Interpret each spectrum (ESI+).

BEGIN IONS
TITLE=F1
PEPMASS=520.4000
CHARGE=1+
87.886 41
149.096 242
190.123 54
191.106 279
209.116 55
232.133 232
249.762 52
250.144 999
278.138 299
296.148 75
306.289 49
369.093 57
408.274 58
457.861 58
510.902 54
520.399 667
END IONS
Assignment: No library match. Tentative formulas, best first: C31H54NO5+ (score 0.81, explains 70%). Assuming C31H54NO5+: fragments: 408.274 C23H38NO5+, 296.148 C15H22NO5+, 278.138 C15H20NO4+, 250.144 C14H20NO3+, 232.133 C14H18NO2+, 191.106 C12H15O2+, 190.123 C12H16NO+, 149.096 C10H13O+. tR 372 s.

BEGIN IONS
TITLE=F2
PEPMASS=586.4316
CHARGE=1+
121.065 71 C8H9O+
137.060 83 C8H9O2+
147.045 73 C9H7O2+
149.060 509 C9H9O2+
151.039 200 C8H7O3+
163.076 208 C10H11O2+
165.055 260 C9H9O3+
175.039 167 C10H7O3+
181.050 275 C9H9O4+
183.066 71 C9H11O4+
193.050 977 C10H9O4+
207.066 187 C11H11O4+
209.081 148 C11H13O4+
211.061 999 C10H11O5+
229.071 861 C10H13O6+
235.060 79 C12H11O5+
253.071 394 C12H13O6+
263.129 83 C15H19O4+
267.122 257 C14H19O5+
285.133 725 C14H21O6+
309.132 85 C16H21O6+
397.259 173 C22H37O6+
END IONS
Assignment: C32H60NO8+; most likely C32H56O8 as [M+NH4]+. No structure assigned. Confidence 0.73. tR 361 s.

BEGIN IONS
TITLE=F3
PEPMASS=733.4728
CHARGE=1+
81.070 184 C6H9+
83.086 40 C6H11+
93.070 45 C7H9+
95.085 206 C7H11+
134.982 775 CH5NaO4P+
171.003 53
211.839 41
244.219 44
278.254 37
313.692 40
341.330 41
369.241 45
453.242 52 C24H38O6P+
576.507 165
599.503 200
621.487 999
733.476 659 C40H71NaO8P+ (precursor)
END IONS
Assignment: Tentative composition C40H71NaO8P+. Confidence 0.76. tR 383 s.

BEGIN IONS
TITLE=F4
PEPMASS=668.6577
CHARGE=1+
87.101 47
95.085 82 C7H11+
219.220 57
237.831 58
245.962 54
264.269 408 C18H34N+
265.252 90 C18H33O+
282.279 763 C18H36NO+
300.290 470 C18H38NO2+
318.302 77 C18H40NO3+
368.389 96 C24H50NO+
491.229 63
528.075 54
595.054 67
608.249 57
609.105 72
632.636 74 C42H82NO2+ (loss of 2 H2O)
650.644 999 C42H84NO3+ (loss of H2O)
668.652 96 C42H86NO4+ (precursor)
END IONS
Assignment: Likely the lipid Cer 42:0;O3 (C42H85NO4, [M+H]+). Confidence 0.70. tR 378 s.

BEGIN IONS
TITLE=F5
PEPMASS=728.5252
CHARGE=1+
79.055 33
81.070 284 C6H9+
83.086 37
93.070 80 C7H9+
95.086 281 C7H11+
105.070 25
107.086 71 C8H11+
109.101 84 C8H13+
113.000 23
119.086 64 C9H11+
123.117 80 C9H15+
135.117 29
137.132 23
147.117 28
149.133 22
169.026 38
175.149 27
263.238 53 C18H31O+
337.273 20
599.504 999 C39H67O4+
END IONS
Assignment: Likely CCCCCC=CCC=CCCCCCCCC(=O)OCC(COP(=O)(O)OC)OC(=O)CCCCCCCC=CCC=CCCCCC or a close isomer (C40H71O8P, [M+NH4]+). Confidence 0.74. tR 394 s.
Ranked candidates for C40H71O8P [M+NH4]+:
- CCCCCC=CCC=CCCCCCCCC(=O)OCC(COP(=O)(O)OC)OC(=O)CCCCCCCC=CCC=CCCCCC, p=0.74
- CCC=CCC=CCC=CCCCCCCCCCC(=O)OC(COC(=O)CCCCCCCC=CCCCCCC)COP(=O)(O)OC, p=0.03
- none of these, p=0.23

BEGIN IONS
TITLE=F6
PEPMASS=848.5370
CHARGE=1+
86.097 390 C5H12N+
95.085 49 C7H11+
102.925 55
146.982 999 C2H5NaO4P+
177.810 53
272.186 54 C14H26NO4+
281.166 72
401.049 64
450.862 70
463.973 76
575.505 126 C37H67O4+
597.487 417
721.483 372
780.552 862
END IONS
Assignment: Tentative composition C45H80NNaO10P+. This ion alone may not settle the call. Confidence 0.51. tR 377 s.

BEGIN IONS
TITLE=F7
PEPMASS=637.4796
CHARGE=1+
139.123 138 C8H15N2+
177.055 35
205.134 103 C12H17N2O+
206.118 35
223.144 999 C12H19N2O2+
241.155 44 C12H21N2O3+
251.139 201 C13H19N2O3+
269.149 766 C13H21N2O4+
276.911 28
311.159 113 C15H23N2O5+
335.197 209 C18H27N2O4+
335.268 174 C20H35N2O2+
353.208 326 C18H29N2O5+
363.263 104 C21H35N2O3+
381.275 418 C21H37N2O4+
405.762 32
423.286 178 C23H39N2O5+
441.294 43 C23H41N2O6+
465.332 373 C26H45N2O5+
553.420 39
577.457 556 C34H61N2O5+ (loss of C2H4O2)
637.482 150 C36H65N2O7+ (precursor)
END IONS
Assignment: C36H65N2O7+; most likely C36H64N2O7 as [M+H]+. No structure assigned. This ion alone may not settle the call. Confidence 0.78. tR 361 s.

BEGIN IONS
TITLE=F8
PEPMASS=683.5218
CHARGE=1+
150.091 21
161.060 23
174.128 28
188.144 24
189.127 32
216.139 154 C14H18NO+
217.123 48 C14H17O2+
218.154 33
234.149 133 C14H20NO2+
244.133 260 C15H18NO2+
262.144 181 C15H20NO3+
272.128 68 C16H18NO3+
280.154 110 C15H22NO4+
290.139 184 C16H20NO4+
308.149 999 C16H22NO5+
326.159 59 C16H24NO6+
364.213 108 C20H30NO5+
382.223 52 C20H32NO6+
END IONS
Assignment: Tentative composition C38H71N2O8+. Confidence 0.58. tR 363 s.

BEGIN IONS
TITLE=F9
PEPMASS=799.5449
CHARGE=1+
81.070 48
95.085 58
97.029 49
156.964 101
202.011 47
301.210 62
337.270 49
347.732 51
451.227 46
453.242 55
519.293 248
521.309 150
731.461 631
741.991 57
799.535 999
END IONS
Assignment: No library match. No formula scored well. Small ions: 97.029 C5H5O2+, 95.085 C7H11+, 81.070 C6H9+. tR 383 s.

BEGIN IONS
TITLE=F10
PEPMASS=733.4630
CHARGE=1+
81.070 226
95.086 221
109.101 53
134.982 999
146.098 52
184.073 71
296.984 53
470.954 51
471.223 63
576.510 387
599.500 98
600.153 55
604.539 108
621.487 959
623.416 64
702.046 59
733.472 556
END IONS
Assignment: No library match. No formula scored well. Small ions: 109.101 C8H13+, 95.086 C7H11+, 81.070 C6H9+. tR 363 s.

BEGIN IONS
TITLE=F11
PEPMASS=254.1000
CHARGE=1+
86.060 22
87.044 530 C4H7O2+
172.097 999 C8H14NO3+ (loss of C2H3NaO2)
186.113 27
194.079 47 C8H13NNaO3+ (loss of C2H4O2)
254.099 125 C10H17NNaO5+ (precursor)
END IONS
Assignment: [M+Na]+ of C10H17NO5; best candidate, uncertain: 2-[acetyl(2-acetyloxyethyl)amino]ethyl acetate, CC(=O)OCCN(CCOC(C)=O)C(C)=O. Likely class: Carboxylic acids and derivatives. Confidence 0.65. tR 376 s.
Ranked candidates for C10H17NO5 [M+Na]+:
- 2-[acetyl(2-acetyloxyethyl)amino]ethyl acetate, CC(=O)OCCN(CCOC(C)=O)C(C)=O, p=0.65
- none of these, p=0.35

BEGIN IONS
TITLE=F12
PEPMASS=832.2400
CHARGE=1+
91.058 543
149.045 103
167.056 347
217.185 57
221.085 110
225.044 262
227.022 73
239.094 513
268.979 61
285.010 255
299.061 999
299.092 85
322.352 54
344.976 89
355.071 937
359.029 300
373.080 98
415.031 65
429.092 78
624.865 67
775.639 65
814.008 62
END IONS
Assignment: Likely siloxane background ion. Confidence 0.95. tR 376 s.

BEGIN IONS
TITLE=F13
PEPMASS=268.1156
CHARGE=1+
87.044 529 C4H7O2+
88.121 31
90.977 268
98.985 23
101.060 549 C5H9O2+
158.964 96
172.097 845 C8H14NO3+ (loss of C3H5NaO2)
186.113 999 C9H16NO3+ (loss of C2H3NaO2)
194.079 56 C8H13NNaO3+ (loss of C3H6O2)
195.122 29
208.093 28
226.254 31
268.115 251 C11H19NNaO5+ (precursor)
END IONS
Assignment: Tentative composition C11H19NNaO5+. This ion alone may not settle the call. Confidence 0.60. tR 379 s.

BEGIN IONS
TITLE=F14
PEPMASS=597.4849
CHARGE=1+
107.049 60 C7H7O+
121.065 27
150.091 54 C9H12NO+
163.112 138 C11H15O+
165.128 76 C11H17O+
168.101 38
190.123 220 C12H16NO+
192.139 416 C12H18NO+
218.118 119 C13H16NO2+
236.129 155 C13H18NO3+
238.143 29
246.112 25
254.139 23
264.123 999 C14H18NO4+
282.134 669 C14H20NO5+
338.196 114
447.348 24
END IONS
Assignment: Tentative composition C34H65N2O6+. This ion alone may not settle the call. Confidence 0.64. tR 368 s.

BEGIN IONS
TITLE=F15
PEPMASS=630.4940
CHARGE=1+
121.065 23
123.080 78 C8H11O+
141.055 102 C7H9O3+
149.060 31
151.075 271 C9H11O2+
155.070 31
167.071 78 C9H11O3+
169.050 406 C8H9O4+
169.086 129 C9H13O3+
179.070 82 C10H11O3+
195.065 372 C10H11O4+
197.081 303 C10H13O4+
221.046 20
223.060 315 C11H11O5+
241.071 999 C11H13O6+
258.847 21
259.081 77 C11H15O7+
297.133 390 C15H21O6+
315.145 91 C15H23O7+
370.121 21
371.206 30
538.519 20
END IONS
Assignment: C35H68NO8+; most likely C35H64O8 as [M+NH4]+. No structure assigned. Confidence 0.82. tR 384 s.

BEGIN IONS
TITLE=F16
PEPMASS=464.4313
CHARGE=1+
85.101 138 C6H13+
89.060 999
97.101 30
107.070 68 C4H11O3+
133.086 396
151.097 46 C6H15O4+
177.112 85
195.123 321 C8H19O5+
447.348 27
447.404 315 C26H55O5+ (loss of NH3)
END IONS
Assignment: [M+NH4]+ of C26H54O5; a weak lead is 2-[2-[2-(2-octadecoxyethoxy)ethoxy]ethoxy]ethanol, CCCCCCCCCCCCCCCCCCOCCOCCOCCOCCO or something close to it. Confidence 0.69. tR 373 s.
Ranked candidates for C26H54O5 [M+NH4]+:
- 2-[2-[2-(2-octadecoxyethoxy)ethoxy]ethoxy]ethanol, CCCCCCCCCCCCCCCCCCOCCOCCOCCOCCO, p=0.69
- none of these, p=0.31

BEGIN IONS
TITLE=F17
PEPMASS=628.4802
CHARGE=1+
124.980 24
125.023 96 C6H5O3+
142.051 24
149.060 615 C9H9O2+
171.101 27
177.054 184 C10H9O3+
193.050 128 C10H9O4+
195.065 106 C10H11O4+
211.061 45 C10H11O5+
221.045 327 C11H9O5+
239.055 999 C11H11O6+
295.117 344 C15H19O6+
308.061 27
313.127 105 C15H21O7+
320.995 27
369.193 44
END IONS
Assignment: Tentative composition C35H66NO8+. Confidence 0.64. tR 380 s.

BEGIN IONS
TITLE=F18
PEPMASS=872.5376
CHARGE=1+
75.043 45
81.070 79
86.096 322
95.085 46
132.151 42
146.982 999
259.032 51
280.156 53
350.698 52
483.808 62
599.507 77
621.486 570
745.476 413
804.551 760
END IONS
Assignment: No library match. No formula scored well. Small ions: 86.096 C5H12N+, 81.070 C6H9+. Commonly read as 86.096 (leucine or isoleucine immonium), though other structures fit. tR 374 s.

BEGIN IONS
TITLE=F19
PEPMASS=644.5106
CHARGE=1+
121.065 32
123.080 27
139.075 86 C8H11O2+
149.060 59 C9H9O2+
167.070 104 C9H11O3+
177.055 50 C10H9O3+
185.081 72 C9H13O4+
195.066 110 C10H11O4+
213.076 999 C10H13O5+
231.087 75 C10H15O6+
343.213 33
END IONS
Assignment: C36H70NO8+; most likely C36H66O8 as [M+NH4]+. No structure assigned. Confidence 0.78. tR 393 s.

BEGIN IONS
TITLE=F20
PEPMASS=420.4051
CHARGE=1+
85.101 144 C6H13+
89.060 999
97.101 28
107.070 67 C4H11O3+
133.086 266
151.097 620 C6H15O4+
403.380 148 C24H51O4+ (loss of NH3)
END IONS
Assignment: [M+NH4]+ of C24H50O4; a weak lead is 2-[2-(2-octadecoxyethoxy)ethoxy]ethanol, CCCCCCCCCCCCCCCCCCOCCOCCOCCO or something close to it. Confidence 0.66. tR 374 s.
Ranked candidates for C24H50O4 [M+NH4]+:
- 2-[2-(2-octadecoxyethoxy)ethoxy]ethanol, CCCCCCCCCCCCCCCCCCOCCOCCOCCO, p=0.66
- CC(C)CCCCCCCCCCCCCCCOCCOCCOCCO (in silico), p=0.03
- none of these, p=0.31

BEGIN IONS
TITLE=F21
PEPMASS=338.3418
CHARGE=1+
81.070 326 C6H9+
83.086 533 C6H11+
85.101 151 C6H13+
93.070 133 C7H9+
95.086 371 C7H11+
97.065 165 C6H9O+
97.101 561 C7H13+
100.076 168 C5H10NO+
107.086 154 C8H11+
109.101 260 C8H13+
111.081 173 C7H11O+
111.117 299 C8H15+
114.091 199 C6H12NO+
121.101 275 C9H13+
123.117 135 C9H15+
128.107 140 C7H14NO+
135.117 319 C10H15+
149.133 214 C11H17+
163.148 135 C12H19+
303.304 364 C22H39+ (loss of H2O + NH3)
321.315 467 C22H41O+ (loss of NH3)
338.342 999 C22H44NO+ (precursor)
END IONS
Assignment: C22H44NO+; most likely C22H43NO as [M+H]+. No structure assigned. Confidence 0.98. tR 370 s.

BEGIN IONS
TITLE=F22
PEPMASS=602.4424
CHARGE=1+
122.988 11
135.080 14 C9H11O+
149.974 11
153.091 16 C9H13O2+
163.075 22 C10H11O2+
165.092 27 C10H13O2+
181.086 19 C10H13O3+
195.102 19 C11H15O3+
209.081 89 C11H13O4+
223.097 71 C12H15O4+
227.092 171 C11H15O5+
237.076 20 C12H13O5+
255.087 53 C12H15O6+
269.102 46 C13H17O6+
279.161 14 C16H23O4+
283.156 22 C15H23O5+
311.147 14
312.306 12
378.189 25 C18H29NNaO6+
490.314 162 C26H45NNaO6+
583.262 15
602.440 999 C34H61NNaO6+ (precursor)
END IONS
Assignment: Tentative composition C34H61NNaO6+. This scan alone may not settle the call. Confidence 0.68. tR 368 s.

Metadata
Sample origin: Zea mays, Bacillus subtilis
Acquired on: Q-Exactive
Preparation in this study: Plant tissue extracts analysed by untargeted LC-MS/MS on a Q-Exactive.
Material: root
Time: time point T4
Data set: Corn Time Laps II
Tags: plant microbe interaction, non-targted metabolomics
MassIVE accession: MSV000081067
